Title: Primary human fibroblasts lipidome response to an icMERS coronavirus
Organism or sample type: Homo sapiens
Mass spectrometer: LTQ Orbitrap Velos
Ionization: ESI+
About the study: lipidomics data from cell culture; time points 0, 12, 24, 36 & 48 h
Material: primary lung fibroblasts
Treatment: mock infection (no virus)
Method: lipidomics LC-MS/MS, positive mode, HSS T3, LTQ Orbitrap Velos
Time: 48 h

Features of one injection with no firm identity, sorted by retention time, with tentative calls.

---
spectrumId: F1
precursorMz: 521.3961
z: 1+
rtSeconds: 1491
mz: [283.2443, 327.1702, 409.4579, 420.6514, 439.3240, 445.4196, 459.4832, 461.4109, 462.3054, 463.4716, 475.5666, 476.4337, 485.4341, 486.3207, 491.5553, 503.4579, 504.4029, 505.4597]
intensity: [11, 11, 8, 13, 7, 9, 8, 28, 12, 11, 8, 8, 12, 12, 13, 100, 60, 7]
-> Ion formula probably C30H53N2O5+. A better scan would help confirm this. Much of the strong signal is not assigned to this ion.

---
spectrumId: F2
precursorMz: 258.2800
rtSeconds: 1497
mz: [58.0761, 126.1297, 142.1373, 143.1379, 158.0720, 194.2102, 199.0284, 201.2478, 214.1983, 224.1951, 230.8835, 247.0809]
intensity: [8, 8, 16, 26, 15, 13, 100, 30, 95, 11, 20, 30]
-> Ion formula probably C16H36NO+. A better scan would help confirm this. Much of the strong signal is not assigned to this ion.

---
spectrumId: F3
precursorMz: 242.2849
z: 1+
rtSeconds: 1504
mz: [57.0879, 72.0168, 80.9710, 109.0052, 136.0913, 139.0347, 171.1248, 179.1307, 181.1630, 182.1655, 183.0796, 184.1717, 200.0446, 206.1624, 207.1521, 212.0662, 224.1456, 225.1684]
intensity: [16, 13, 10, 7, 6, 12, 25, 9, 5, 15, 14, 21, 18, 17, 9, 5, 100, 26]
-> Ion formula probably C16H36N+. Much of the strong signal is not assigned to this ion.

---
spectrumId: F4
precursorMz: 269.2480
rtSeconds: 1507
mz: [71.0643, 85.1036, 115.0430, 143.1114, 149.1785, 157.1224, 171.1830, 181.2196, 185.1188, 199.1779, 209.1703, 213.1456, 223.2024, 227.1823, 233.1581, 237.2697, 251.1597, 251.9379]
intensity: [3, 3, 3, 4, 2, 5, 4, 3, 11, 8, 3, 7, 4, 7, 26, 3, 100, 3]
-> Ion formula probably C17H33O2+. A better scan would help confirm this. Much of the strong signal is not assigned to this ion.

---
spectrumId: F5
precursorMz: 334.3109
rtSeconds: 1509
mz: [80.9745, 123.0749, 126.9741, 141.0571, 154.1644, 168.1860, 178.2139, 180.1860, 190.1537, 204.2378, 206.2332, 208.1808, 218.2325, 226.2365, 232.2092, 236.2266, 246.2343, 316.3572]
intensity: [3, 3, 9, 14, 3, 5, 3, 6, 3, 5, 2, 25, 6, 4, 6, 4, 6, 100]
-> Ion formula C22H40NO+; adduct and structure open. A better scan would help confirm this. Much of the strong signal is not assigned to this ion.

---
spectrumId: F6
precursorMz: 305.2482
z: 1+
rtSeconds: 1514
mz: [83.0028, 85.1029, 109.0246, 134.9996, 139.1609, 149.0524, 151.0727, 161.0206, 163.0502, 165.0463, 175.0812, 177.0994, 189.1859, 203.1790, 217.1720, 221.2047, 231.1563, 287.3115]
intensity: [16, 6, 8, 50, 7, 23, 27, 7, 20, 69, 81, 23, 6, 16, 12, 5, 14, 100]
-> Ion formula C20H33O2+; adduct and structure open. A better scan would help confirm this. Much of the strong signal is not assigned to this ion.

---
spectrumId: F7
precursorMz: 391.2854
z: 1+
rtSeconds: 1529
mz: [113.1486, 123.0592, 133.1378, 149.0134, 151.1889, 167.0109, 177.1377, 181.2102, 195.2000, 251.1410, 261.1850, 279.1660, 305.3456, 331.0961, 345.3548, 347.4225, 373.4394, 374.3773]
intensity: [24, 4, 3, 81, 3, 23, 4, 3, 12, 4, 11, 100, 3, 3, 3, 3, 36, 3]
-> Ion formula probably C24H39O4+. Much of the strong signal is not assigned to this ion.

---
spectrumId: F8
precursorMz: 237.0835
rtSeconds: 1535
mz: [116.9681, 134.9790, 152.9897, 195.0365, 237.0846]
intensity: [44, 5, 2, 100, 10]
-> Likely calcium adduct ion: CaC8H21O3S+. Estimated probability 0.93.

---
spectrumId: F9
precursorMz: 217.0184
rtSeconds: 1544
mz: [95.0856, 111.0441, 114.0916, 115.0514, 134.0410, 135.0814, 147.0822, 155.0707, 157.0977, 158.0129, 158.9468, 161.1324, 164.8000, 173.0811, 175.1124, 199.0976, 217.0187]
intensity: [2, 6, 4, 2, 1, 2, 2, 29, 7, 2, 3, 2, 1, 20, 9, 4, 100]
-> Fragments with one fitting formula: 111.0441 C6H7O2+.

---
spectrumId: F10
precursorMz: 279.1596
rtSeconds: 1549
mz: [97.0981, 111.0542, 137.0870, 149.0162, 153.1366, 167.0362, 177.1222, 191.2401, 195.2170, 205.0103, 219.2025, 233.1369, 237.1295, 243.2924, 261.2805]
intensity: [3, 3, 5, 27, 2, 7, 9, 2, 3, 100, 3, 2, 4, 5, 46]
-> Ion formula C16H23O4+; adduct and structure open. A better scan would help confirm this. Much of the strong signal is not assigned to this ion.

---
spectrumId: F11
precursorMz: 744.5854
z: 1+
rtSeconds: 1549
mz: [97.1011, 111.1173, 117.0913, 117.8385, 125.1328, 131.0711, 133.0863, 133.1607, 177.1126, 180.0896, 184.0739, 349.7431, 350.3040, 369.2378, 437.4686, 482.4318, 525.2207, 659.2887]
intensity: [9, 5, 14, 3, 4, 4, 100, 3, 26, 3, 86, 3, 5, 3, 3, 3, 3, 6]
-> Fragments with one fitting formula: 133.0863 C6H13O3+, 117.0913 C6H13O2+, 97.1011 C7H13+. Often a marker: 133.0863 (polyethylene glycol unit); isomers are possible.

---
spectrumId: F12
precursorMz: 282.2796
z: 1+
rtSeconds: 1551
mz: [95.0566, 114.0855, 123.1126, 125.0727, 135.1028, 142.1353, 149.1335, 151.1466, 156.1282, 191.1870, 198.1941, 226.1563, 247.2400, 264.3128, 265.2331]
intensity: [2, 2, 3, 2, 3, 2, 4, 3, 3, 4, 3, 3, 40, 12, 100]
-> Ion formula probably C18H36NO+. Much of the strong signal is not assigned to this ion.

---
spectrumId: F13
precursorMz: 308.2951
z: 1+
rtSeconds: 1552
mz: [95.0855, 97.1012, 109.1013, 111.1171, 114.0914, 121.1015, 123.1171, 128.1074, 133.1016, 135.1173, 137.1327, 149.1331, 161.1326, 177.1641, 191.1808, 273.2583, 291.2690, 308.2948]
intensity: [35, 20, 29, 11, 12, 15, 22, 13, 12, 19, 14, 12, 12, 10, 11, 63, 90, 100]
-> Probably FA 20:2 amide, C20H37NO, as [M+H]+. Estimated probability 0.88.
Fragment ions: 95.0855: C7H11+; 97.1012: C7H13+; 109.1013: C8H13+; 111.1171: C8H15+; 114.0914: C6H12NO+; 121.1015: C9H13+; 123.1171: C9H15+; 128.1074: C7H14NO+; 133.1016: C10H13+; 135.1173: C10H15+; 137.1327: C10H17+; 149.1331: C11H17+; 161.1326: C12H17+; 177.1641: C13H21+; 273.2583: C20H33+; 291.2690: C20H35O+; 308.2948: precursor

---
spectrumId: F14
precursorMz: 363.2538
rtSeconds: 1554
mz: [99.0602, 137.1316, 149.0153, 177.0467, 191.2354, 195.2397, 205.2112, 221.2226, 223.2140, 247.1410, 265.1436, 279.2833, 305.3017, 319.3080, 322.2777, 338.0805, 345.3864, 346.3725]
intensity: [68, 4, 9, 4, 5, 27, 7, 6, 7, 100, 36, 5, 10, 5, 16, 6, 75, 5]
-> Ion formula probably C22H35O4+. Much of the strong signal is not assigned to this ion.

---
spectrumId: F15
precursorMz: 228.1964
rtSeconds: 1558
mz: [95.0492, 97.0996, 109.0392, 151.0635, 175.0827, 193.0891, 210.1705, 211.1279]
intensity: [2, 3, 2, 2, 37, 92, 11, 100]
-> Ion formula probably C13H26NO2+. Much of the strong signal is not assigned to this ion.

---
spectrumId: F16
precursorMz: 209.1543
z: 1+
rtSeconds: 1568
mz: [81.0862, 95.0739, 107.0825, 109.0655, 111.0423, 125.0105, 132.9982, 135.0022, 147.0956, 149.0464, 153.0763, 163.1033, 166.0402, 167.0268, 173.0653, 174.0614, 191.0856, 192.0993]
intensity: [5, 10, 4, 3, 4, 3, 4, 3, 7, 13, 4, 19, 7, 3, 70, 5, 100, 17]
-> Ion formula C13H21O2+; adduct and structure open. A better scan would help confirm this. Much of the strong signal is not assigned to this ion.

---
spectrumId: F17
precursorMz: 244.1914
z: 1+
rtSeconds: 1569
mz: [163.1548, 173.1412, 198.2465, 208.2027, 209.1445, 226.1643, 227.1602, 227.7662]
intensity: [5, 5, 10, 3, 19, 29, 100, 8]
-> Ion formula probably C13H26NO3+. A better scan would help confirm this. Much of the strong signal is not assigned to this ion.

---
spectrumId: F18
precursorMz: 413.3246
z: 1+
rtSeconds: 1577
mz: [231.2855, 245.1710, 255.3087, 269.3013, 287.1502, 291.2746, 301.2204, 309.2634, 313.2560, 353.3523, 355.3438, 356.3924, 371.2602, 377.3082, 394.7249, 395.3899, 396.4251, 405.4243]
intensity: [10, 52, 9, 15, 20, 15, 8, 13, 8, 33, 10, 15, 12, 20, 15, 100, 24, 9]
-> Ion formula probably C22H46NaO5+. Another ion of the same compound would help confirm this.

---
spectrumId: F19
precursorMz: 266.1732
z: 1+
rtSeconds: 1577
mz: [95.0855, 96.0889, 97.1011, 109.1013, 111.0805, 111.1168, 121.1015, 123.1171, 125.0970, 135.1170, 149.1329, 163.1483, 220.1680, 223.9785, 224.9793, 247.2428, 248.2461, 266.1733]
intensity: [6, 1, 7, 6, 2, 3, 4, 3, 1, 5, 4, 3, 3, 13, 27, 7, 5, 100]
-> Losses from the precursor: CH2O2 to 220.1680. Fragments with one fitting formula: 163.1483 C12H19+, 135.1170 C10H15+, 125.0970 C8H13O+, 123.1171 C9H15+, 111.1168 C8H15+, 111.0805 C7H11O+, 109.1013 C8H13+, 97.1011 C7H13+, 95.0855 C7H11+.

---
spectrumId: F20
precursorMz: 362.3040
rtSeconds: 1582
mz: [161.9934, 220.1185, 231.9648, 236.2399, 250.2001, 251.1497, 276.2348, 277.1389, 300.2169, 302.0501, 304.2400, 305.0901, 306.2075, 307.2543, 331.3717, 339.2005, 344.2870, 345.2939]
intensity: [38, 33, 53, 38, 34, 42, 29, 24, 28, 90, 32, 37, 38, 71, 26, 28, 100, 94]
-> Ion formula probably C21H41NNaO2+. Another ion of the same compound would help confirm this.

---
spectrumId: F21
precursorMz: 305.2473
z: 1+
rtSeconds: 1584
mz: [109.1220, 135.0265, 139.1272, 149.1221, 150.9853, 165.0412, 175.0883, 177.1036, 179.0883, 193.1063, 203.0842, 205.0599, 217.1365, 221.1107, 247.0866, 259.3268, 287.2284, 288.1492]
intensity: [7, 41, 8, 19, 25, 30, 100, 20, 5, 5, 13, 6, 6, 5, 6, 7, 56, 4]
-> Ion formula C20H33O2+; adduct and structure open. A better scan would help confirm this. Much of the strong signal is not assigned to this ion.

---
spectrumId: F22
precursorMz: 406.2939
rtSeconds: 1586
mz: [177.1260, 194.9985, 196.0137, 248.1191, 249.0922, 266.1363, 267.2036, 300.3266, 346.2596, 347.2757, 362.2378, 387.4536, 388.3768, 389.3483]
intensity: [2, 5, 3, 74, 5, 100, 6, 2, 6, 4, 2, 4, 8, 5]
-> Ion formula C22H41NNaO4+; adduct and structure open. A better scan would help confirm this. Estimated probability 0.97.
Fragment ions: 266.1363: C12H21NNaO4+

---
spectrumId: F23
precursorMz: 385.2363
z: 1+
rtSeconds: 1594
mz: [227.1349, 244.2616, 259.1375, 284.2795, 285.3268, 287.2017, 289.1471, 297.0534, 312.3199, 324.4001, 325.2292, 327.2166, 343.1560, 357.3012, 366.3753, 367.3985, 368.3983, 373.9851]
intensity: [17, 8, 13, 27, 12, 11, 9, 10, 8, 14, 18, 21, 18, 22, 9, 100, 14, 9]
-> Ion formula probably C22H34NaO4+. A better scan would help confirm this. Much of the strong signal is not assigned to this ion.

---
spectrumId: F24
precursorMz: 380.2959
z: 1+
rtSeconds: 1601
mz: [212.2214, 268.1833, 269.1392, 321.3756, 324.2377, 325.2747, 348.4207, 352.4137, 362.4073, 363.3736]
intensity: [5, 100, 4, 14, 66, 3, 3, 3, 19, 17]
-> Ion formula C26H38NO+; adduct and structure open. A better scan would help confirm this.

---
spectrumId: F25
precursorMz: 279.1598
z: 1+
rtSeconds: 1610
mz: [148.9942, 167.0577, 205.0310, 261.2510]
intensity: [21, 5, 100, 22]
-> Ion formula C16H23O4+; adduct and structure open. A better scan would help confirm this. Much of the strong signal is not assigned to this ion.
